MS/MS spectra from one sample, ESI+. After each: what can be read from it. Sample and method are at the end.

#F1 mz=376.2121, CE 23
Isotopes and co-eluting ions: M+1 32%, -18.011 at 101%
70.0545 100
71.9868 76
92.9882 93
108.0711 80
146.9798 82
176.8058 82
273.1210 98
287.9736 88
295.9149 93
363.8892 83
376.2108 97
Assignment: Ion formula probably C21H30NO5+. A better scan would help confirm this. Much of the strong signal is not assigned to this ion. Retention time: 8.6 min.

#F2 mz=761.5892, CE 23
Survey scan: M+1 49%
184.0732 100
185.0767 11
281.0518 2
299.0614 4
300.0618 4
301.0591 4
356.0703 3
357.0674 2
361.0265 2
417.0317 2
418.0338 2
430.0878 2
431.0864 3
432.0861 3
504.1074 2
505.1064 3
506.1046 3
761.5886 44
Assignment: Lipid PC 34:1 (C42H82NO8P, [M+H]+); chains and positions are not fixed. The selected precursor is its M+1 isotope peak. Estimated probability 0.90. Retention time: 8.6 min.

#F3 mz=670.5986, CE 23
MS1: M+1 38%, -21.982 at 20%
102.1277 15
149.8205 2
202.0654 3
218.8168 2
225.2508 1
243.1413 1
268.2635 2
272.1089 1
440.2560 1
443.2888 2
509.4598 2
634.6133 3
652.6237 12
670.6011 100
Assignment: Reads as inorganic or metal-containing ion. Estimated probability 0.80. Retention time: 8.6 min.

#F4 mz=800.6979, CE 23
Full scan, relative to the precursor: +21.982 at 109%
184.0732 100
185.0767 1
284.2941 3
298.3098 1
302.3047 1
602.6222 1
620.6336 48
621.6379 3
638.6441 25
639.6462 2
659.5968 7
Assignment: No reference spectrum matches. Formula: undetermined. Precursor loses C6H10O5 to 638.6441, C6H12O6 to 620.6336. Retention time: 8.6 min.

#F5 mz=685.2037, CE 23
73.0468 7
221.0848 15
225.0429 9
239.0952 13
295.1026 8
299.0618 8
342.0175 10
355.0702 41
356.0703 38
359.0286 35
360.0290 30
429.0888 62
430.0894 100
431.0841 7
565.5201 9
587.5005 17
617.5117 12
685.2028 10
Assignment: Reads as siloxane background ion. Estimated probability 0.95. The spectrum may be mixed. Retention time: 8.6 min.

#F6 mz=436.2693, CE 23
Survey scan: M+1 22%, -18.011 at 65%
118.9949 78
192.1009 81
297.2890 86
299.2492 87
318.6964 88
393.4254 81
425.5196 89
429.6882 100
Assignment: Ion formula probably C24H38NO6+. A better scan would help confirm this. Much of the strong signal is not assigned to this ion. Retention time: 8.6 min.

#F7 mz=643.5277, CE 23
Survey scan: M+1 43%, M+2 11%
361.2711 1 C21H38NaO3+
454.3964 1
643.5263 100 precursor
Assignment: Ion formula probably C39H72NaO5+. Retention time: 8.6 min.

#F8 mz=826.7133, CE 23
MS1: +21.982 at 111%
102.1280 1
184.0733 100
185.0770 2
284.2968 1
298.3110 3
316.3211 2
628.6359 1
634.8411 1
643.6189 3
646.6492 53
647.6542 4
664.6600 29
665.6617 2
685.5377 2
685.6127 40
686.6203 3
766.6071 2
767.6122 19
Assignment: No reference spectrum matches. Formula: undetermined. Precursor loses C6H10O5 to 664.6600, C6H12O6 to 646.6492. Retention time: 8.7 min.

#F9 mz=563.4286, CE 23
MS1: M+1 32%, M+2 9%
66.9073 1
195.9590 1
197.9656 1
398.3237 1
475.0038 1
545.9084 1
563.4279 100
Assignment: Ion formula probably C32H60NaO6+. A better scan would help confirm this. Retention time: 8.7 min.

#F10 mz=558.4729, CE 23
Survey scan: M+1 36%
89.0596 16
117.1493 13
202.0889 26
369.2998 84 C22H41O4+
397.3305 100 C24H45O4+
513.3353 13
Assignment: Ion formula probably C32H64NO6+. Retention time: 8.7 min.

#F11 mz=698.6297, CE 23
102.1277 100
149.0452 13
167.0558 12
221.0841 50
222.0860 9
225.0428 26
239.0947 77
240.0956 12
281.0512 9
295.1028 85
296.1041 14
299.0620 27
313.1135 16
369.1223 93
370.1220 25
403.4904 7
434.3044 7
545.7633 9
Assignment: Ion formula probably C42H84NO6+. A better scan would help confirm this. The spectrum may be mixed. Retention time: 8.7 min.

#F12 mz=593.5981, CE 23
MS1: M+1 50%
299.3062 1
309.3032 1
309.3265 65 C20H41N2+
310.3104 44 C20H40NO+
327.3371 100 C20H43N2O+
328.3405 1
337.3572 1
355.3685 1
575.5876 6 C38H75N2O+ (H2O lost)
593.5977 97 precursor
Assignment: [M+H]+ of C38H76N2O2; a weak lead is CCCCCCCCCCCCCCCCCC(=O)NCCNC(=O)CCCCCCCCCCCCCCCCC or something close to it. Estimated probability 0.67. Retention time: 8.7 min.
Chance of each structure for C38H76N2O2 [M+H]+: CCCCCCCCCCCCCCCCCC(=O)NCCNC(=O)CCCCCCCCCCCCCCCCC (67%); none of these (33%)

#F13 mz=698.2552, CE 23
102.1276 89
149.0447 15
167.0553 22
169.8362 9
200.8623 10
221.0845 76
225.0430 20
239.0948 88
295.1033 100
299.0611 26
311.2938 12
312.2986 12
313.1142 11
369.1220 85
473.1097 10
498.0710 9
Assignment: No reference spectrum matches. Formula: undetermined. The spectrum may be mixed. Retention time: 8.7 min.

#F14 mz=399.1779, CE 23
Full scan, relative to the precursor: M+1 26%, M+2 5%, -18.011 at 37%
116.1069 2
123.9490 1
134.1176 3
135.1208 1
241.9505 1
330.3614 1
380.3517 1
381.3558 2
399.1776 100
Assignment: Ion formula probably C21H28NaO6+. Another ion of the same compound would help confirm this. Retention time: 8.7 min.

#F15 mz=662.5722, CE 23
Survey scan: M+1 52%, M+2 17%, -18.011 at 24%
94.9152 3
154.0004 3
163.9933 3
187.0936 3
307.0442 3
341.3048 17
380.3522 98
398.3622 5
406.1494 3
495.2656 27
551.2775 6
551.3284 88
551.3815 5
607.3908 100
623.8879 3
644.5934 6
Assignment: Ion formula C41H76NO5+; adduct and structure open. Much of the strong signal is not assigned to this ion. Retention time: 8.7 min.

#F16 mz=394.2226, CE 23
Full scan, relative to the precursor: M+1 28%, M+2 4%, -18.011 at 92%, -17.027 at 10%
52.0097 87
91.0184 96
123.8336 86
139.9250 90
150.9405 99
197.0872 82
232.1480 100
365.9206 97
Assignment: Ion formula probably C21H32NO6+. A better scan would help confirm this. Retention time: 8.7 min.

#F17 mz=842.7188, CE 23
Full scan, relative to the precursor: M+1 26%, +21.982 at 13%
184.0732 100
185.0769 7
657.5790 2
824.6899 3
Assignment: Lipid SM 44:2;O2 (C49H97N2O6P, [M+H]+); chains and positions are not fixed. The selected precursor is its M+1 isotope peak. Estimated probability 0.93. Retention time: 8.7 min.

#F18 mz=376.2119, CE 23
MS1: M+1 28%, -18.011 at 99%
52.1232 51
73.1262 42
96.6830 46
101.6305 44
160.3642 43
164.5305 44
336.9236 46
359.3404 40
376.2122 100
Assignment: Ion formula probably C21H30NO5+. Another ion of the same compound would help confirm this. Much of the strong signal is not assigned to this ion. Retention time: 8.7 min.

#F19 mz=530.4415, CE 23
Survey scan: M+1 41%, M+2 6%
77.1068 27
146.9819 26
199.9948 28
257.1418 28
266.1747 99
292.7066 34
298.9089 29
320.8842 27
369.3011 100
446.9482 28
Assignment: Ion formula C30H60NO6+; adduct and structure open. A better scan would help confirm this. Retention time: 8.8 min.

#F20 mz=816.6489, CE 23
184.0732 100 C5H15NO4P+
185.0769 11
798.6937 1
Assignment: Ion C46H91NO8P+, likely [M+H]+ of C46H90NO8P; structure open. A better scan would help confirm this. Estimated probability 0.92. The spectrum may be mixed. Retention time: 8.8 min.

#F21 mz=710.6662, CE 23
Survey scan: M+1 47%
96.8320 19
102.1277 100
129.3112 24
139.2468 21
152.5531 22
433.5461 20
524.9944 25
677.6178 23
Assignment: Ion formula probably C44H88NO5+. Much of the strong signal is not assigned to this ion. Retention time: 8.8 min.

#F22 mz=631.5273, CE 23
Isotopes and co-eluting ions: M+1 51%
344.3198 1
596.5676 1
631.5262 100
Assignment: Ion formula C38H72NaO5+; adduct and structure open. Another ion of the same compound would help confirm this. Retention time: 8.8 min.

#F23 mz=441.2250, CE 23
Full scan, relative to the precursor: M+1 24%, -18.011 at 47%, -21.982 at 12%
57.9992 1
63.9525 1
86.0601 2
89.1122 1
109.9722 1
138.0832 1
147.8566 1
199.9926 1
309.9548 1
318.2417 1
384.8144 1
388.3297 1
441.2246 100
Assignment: Ion formula probably C24H34NaO6+. Another ion of the same compound would help confirm this. Retention time: 8.8 min.

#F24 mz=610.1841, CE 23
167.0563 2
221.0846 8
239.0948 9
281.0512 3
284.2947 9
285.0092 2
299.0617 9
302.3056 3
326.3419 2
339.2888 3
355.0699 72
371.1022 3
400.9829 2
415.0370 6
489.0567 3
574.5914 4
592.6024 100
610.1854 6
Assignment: Reads as siloxane background ion. Estimated probability 0.95. The spectrum may be mixed. Retention time: 8.8 min.

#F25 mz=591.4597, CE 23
67.0542 3 C5H7+
69.0698 4 C5H9+
71.0855 6 C5H11+
81.0698 9 C6H9+
83.0855 6 C6H11+
85.1012 3 C6H13+
95.0855 9 C7H11+
97.1012 7 C7H13+
109.1011 6 C8H13+
111.1168 3 C8H15+
121.1012 3 C9H13+
123.1167 4 C9H15+
135.1168 3 C10H15+
151.1480 2 C11H19+
247.2418 3 C18H31+
253.2525 8 C17H33O+
265.2527 12 C18H33O+
591.4605 100 precursor
Assignment: Ion formula probably C34H64NaO6+. The spectrum may be mixed. Retention time: 8.8 min.

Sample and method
Source: Homo sapiens
Acquired on: Thermo Orbitrap Exploris 240
Run details: time: 24 hours post infection; strain: HFF-hTERT fibroblasts; material: cultured fibroblast cells; treatment: mock infection; chromatography: Reversed phase; Phenomenex Kinetex C18 (100 x 2.1mm,2.6um)
Project: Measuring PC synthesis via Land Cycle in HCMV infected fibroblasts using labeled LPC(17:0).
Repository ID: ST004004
